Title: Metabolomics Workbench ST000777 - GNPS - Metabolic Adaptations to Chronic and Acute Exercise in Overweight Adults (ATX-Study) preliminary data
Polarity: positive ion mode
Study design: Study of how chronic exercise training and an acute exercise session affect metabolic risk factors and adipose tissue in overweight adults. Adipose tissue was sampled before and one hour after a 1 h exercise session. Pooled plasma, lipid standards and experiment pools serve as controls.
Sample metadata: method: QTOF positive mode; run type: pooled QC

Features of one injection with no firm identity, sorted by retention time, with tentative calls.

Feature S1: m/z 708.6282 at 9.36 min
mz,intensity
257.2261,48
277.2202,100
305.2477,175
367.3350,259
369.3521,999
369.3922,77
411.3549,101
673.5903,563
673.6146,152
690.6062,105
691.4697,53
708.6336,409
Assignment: Tentatively CCCc1oc(CCCCCCCCCCC(=O)OC2CCC3(C)C(=CCC4C3CCC3(C)C(C(C)CCCC(C)C)CCC43)C2)c(C)c1C or a related isomer (C47H78O3, [M+NH4]+). Class: Steroids and steroid derivatives. (p = 0.52).
Annotated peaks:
708.6336: precursor
673.6146: C47H79NO+•
673.5903: C47H77O2+
369.3521: C27H45+
367.3350: C27H43+
305.2477: C20H33O2+
257.2261: C19H29+

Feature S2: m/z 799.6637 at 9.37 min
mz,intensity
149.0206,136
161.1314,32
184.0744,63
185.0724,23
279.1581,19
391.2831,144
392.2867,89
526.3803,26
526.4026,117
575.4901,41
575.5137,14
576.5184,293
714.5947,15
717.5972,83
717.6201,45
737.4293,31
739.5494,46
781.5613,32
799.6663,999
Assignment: Best ion formula, uncertain: C50H88NO6+. What was isolated is the M+1 isotope of that ion. (p = 0.69)

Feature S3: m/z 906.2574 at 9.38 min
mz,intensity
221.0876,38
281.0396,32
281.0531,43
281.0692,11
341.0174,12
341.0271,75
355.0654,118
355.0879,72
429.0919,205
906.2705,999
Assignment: Likely siloxane background ion. (p = 0.95)

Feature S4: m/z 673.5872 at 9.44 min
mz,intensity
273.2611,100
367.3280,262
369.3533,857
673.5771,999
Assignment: Likely the lipid CE 18:1 (C45H78O2, [M+Na]+). (p = 0.79).
Annotated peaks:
369.3533: C27H45+

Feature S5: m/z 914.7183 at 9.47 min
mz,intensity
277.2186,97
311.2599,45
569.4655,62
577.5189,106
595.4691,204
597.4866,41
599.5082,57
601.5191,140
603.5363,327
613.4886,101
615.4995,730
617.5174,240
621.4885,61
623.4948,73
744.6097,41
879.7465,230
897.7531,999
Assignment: Best ion formula, uncertain: C59H96NO6+. (p = 0.89).
Annotated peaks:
621.4885: C41H65O4+
617.5174: C39H69O5+
615.4995: C39H67O5+
613.4886: C42H63NO2+•
603.5363: C39H71O4+
601.5191: C39H69O4+
597.4866: C39H65O4+
577.5189: C37H69O4+
311.2599: C19H35O3+
277.2186: C18H29O2+

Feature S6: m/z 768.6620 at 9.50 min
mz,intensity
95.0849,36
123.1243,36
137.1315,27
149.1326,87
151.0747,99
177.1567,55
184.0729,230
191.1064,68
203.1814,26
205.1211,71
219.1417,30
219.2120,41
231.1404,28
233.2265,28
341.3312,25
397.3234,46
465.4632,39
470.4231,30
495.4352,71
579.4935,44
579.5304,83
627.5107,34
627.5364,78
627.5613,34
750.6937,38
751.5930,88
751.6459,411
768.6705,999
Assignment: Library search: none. No confident formula. Low-mass fragments fit 149.1326 C11H17+, 95.0849 C7H11+.

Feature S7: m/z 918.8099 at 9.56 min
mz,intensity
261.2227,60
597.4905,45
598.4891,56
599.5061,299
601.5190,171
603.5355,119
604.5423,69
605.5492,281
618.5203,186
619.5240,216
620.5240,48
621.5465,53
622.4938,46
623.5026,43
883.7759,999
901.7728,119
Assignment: Best ion formula, uncertain: C57H108NO7+.
Annotated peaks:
883.7759: C57H103O6+
621.5465: C39H73O5+
618.5203: C39H70O5+•
605.5492: C39H73O4+
603.5355: C39H71O4+
601.5190: C39H69O4+
261.2227: C18H29O+

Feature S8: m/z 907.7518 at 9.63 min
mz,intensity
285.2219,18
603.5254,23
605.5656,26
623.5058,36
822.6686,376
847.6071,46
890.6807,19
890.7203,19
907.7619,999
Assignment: Best ion formula, uncertain: C57H99N2O6+. This ion alone may not settle the call.

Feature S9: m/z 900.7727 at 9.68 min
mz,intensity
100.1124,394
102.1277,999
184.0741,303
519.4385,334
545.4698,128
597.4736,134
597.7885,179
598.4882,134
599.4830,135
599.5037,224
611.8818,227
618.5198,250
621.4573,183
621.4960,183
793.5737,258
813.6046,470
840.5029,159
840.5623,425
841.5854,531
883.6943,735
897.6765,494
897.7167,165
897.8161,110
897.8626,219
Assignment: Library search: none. No confident formula. Low-mass fragments fit 102.1277 C6H16N+, 100.1124 C6H14N+.

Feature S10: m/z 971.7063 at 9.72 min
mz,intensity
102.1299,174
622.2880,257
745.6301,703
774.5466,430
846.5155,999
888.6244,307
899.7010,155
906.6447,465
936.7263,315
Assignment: Best ion formula, uncertain: C63H96NaO6+. This ion alone may not settle the call.

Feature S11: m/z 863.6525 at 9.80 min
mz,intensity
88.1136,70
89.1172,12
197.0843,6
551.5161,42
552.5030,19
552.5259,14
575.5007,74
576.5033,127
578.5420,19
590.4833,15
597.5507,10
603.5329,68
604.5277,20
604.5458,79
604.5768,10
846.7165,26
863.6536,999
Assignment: Best ion formula, uncertain: C53H92KO6+.
Annotated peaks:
863.6536: precursor
604.5458: C39H72O4+•
603.5329: C39H71O4+
590.4833: C39H67KO+•
578.5420: C41H70O+•
576.5033: C39H69K+•
552.5259: C39H68O+•

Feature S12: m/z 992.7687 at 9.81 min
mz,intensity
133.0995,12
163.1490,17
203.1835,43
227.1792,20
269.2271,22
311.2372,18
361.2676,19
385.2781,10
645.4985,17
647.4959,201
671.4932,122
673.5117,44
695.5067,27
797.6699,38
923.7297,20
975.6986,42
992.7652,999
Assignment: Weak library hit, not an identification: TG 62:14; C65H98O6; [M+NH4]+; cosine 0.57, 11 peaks. No confident formula. Low-mass fragments fit 163.1490 C12H19+.

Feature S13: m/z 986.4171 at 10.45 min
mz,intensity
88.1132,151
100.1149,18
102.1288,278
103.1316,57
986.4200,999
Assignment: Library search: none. No confident formula. Low-mass fragments fit 102.1288 C6H16N+, 88.1132 C5H14N+.

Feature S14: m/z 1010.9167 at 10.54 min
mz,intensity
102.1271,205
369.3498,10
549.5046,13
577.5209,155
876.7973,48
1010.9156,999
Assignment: Best ion formula, uncertain: C65H120NO6+. Class: Glycerolipids. A better scan would help confirm this. (p = 0.80).
Annotated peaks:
1010.9156: precursor
876.7973: C59H104O4+•
577.5209: C37H69O4+

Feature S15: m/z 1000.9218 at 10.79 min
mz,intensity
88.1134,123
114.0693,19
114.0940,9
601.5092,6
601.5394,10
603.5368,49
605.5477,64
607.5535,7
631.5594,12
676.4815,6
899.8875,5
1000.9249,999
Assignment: Best ion formula, uncertain: C64H122NO6+.

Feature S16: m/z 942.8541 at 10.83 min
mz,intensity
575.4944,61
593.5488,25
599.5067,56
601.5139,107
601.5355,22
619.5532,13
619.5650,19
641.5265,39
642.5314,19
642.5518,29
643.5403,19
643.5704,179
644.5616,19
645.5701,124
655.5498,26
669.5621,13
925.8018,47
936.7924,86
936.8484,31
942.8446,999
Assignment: Best ion formula, uncertain: C60H112NO6+. A better scan would help confirm this. (p = 0.77).
Annotated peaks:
942.8446: precursor
645.5701: C41H75NO4+•
644.5616: C41H74NO4+
643.5704: C42H75O4+
619.5650: C40H75O4+
599.5067: C39H67O4+
593.5488: C38H73O4+
575.4944: C36H65NO4+•

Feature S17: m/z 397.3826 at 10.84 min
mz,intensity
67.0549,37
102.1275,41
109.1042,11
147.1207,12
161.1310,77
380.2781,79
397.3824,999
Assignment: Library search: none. No confident formula. Low-mass fragments fit 102.1275 C6H16N+, 67.0549 C5H7+.

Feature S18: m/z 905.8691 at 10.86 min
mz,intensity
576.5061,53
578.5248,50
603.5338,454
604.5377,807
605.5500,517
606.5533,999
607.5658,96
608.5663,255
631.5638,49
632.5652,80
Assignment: Best ion formula, uncertain: C57H113N2O5+. This ion alone may not settle the call.

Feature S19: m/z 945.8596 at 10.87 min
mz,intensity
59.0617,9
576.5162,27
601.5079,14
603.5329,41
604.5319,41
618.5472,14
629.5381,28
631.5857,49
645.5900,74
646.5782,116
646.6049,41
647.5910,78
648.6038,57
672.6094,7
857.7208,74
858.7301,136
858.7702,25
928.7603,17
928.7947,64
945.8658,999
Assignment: Composition C59H113N2O6+; not identified further. This ion alone may not settle the call. (p = 0.97).
Annotated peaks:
945.8658: precursor
858.7702: C55H102O6+•
646.6049: C41H78N2O3+•
646.5782: C41H76NO4+
631.5857: C38H79O6+
629.5381: C40H71NO4+•
618.5472: C39H72NO4+
604.5319: C38H70NO4+
601.5079: C38H67NO4+•
576.5162: C37H68O4+•
